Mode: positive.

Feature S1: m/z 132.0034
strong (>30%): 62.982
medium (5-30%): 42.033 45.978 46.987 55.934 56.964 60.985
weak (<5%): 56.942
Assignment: Reads as inorganic or metal-containing ion. (p = 0.80). Observed at 0.2 min.

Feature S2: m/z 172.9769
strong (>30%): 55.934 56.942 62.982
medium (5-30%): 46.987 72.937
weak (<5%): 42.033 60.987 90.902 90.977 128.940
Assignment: Reads as inorganic or metal-containing ion. (p = 0.80). Observed at 0.2 min.

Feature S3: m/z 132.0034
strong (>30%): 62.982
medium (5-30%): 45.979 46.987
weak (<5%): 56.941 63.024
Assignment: Reads as inorganic or metal-containing ion. (p = 0.80). Observed at 0.2 min.

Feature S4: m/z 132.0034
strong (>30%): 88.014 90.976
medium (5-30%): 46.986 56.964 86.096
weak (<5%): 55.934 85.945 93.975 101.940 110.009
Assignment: Reads as inorganic or metal-containing ion. A better scan would help confirm this. (p = 0.78). Observed at 0.2 min.

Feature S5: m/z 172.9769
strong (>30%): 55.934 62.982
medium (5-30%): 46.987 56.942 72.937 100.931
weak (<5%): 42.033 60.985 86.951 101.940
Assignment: Reads as inorganic or metal-containing ion. (p = 0.80). Observed at 0.2 min.

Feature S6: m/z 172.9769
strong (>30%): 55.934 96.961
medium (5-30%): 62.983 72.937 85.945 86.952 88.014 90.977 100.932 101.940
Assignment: Reads as inorganic or metal-containing ion. (p = 0.80). Observed at 0.2 min.

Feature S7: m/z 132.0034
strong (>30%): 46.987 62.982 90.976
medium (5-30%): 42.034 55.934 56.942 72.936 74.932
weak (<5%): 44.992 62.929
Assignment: Reads as inorganic or metal-containing ion. (p = 0.80). Observed at 0.2 min.

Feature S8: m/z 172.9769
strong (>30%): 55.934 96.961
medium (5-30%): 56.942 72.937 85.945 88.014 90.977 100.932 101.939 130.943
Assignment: Reads as inorganic or metal-containing ion. (p = 0.80). Observed at 0.2 min.

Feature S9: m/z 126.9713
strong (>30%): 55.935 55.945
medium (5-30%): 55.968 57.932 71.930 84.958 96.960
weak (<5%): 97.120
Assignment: Reads as inorganic or metal-containing ion. (p = 0.80). Observed at 0.2 min.

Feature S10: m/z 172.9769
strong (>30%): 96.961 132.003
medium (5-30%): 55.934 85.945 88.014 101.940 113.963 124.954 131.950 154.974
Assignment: Reads as inorganic or metal-containing ion. (p = 0.80). Observed at 0.2 min.

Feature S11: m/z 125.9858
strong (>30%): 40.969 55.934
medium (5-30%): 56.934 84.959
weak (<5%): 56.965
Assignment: Reads as inorganic or metal-containing ion. (p = 0.80). Observed at 0.2 min.

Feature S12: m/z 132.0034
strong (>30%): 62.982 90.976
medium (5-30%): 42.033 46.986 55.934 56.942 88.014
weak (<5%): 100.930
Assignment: Reads as inorganic or metal-containing ion. (p = 0.80). Observed at 0.2 min.

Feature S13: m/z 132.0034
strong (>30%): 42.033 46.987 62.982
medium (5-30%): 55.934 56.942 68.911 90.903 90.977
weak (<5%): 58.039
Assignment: Reads as inorganic or metal-containing ion. (p = 0.80). Observed at 0.2 min.

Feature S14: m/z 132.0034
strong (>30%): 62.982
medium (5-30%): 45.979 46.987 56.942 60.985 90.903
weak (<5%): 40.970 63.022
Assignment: Reads as inorganic or metal-containing ion. (p = 0.80). Observed at 0.2 min.

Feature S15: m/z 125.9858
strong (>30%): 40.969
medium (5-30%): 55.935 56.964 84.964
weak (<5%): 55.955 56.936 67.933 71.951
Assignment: Reads as inorganic or metal-containing ion. (p = 0.80). Observed at 0.2 min.

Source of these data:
Sample origin: Aspergillus section Flavi
MS platform: Agilent Quadrupole Time-of-Flight LC/MS
Sample metadata: medium: Czapek yeast agar (CYA); time: 7 days; material: agar culture plugs; extract: isopropanol:ethyl acetate (1:3) with 1% formic acid
Dataset: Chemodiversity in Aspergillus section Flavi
